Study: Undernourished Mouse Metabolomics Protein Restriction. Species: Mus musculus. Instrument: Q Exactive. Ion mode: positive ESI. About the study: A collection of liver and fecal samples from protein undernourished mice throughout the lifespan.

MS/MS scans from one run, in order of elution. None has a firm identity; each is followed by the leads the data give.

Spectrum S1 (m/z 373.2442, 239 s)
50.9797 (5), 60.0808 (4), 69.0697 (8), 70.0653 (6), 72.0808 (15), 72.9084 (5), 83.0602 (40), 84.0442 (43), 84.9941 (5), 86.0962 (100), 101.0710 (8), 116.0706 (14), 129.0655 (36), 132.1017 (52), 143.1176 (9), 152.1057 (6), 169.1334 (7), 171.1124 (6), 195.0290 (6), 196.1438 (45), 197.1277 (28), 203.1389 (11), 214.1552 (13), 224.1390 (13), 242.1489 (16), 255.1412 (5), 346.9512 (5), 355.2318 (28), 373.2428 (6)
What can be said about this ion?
Tentatively Gln-Leu-Ile, CCC(C)C(NC(=O)C(CC(C)C)NC(=O)C(N)CCC(N)=O)C(=O)O or a related isomer (C17H32N4O5, [M+H]+). (p = 0.52).
Possible structures for C17H32N4O5 [M+H]+ (probability): Gln-Ile-Leu, CCC(C)C(NC(=O)C(N)CCC(N)=O)C(=O)NC(CC(C)C)C(=O)O: 8%; Gln-Leu-Ile, CCC(C)C(NC(=O)C(CC(C)C)NC(=O)C(N)CCC(N)=O)C(=O)O: 5%; Gln-Leu-Leu, CC(C)CC(NC(=O)C(CC(C)C)NC(=O)C(N)CCC(N)=O)C(=O)O: 5%; not listed: 82%
Fragment ions: 373.2428 C17H33N4O5+ precursor; 355.2318 C17H31N4O4+ loss of H2O; 242.1489 C11H20N3O3+; 224.1390 C11H18N3O2+; 214.1552 C10H20N3O2+; 203.1389 C9H19N2O3+; 197.1277 C10H17N2O2+; 196.1438 C10H18N3O+; 171.1124 C8H15N2O2+; 169.1334 C9H17N2O+; 143.1176 C7H15N2O+; 132.1017 C6H14NO2+; 129.0655 C5H9N2O2+; 116.0706 C5H10NO2+; 101.0710 C4H9N2O+; 86.0962 C5H12N+; 84.0442 C4H6NO+; 83.0602 C4H7N2+; 72.0808 C4H10N+; 70.0653 C4H8N+; 69.0697 C5H9+; 60.0808 C3H10N+

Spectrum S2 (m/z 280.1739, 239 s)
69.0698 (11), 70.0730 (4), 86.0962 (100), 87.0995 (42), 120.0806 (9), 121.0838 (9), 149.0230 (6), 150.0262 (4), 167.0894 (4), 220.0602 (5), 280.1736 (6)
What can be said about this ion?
Tentative composition C15H23N2O3+. What was isolated is the M+1 isotope of that ion. (p = 0.55)

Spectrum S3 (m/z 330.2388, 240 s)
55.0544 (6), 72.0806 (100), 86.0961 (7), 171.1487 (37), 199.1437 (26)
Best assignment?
Likely formula C16H31N3O4 ([M+H]+, ion C16H32N3O4+). (p = 0.99).
Possible structures for C16H31N3O4 [M+H]+ (probability): Val-Val-Leu, CC(C)CC(NC(=O)C(NC(=O)C(N)C(C)C)C(C)C)C(=O)O: 29%; Val-Val-Ile, CCC(C)C(NC(=O)C(NC(=O)C(N)C(C)C)C(C)C)C(=O)O: 18%; not listed: 53%
Fragment ions: 199.1437 C10H19N2O2+; 171.1487 C9H19N2O+; 86.0961 C5H12N+; 72.0806 C4H10N+; 55.0544 C4H7+
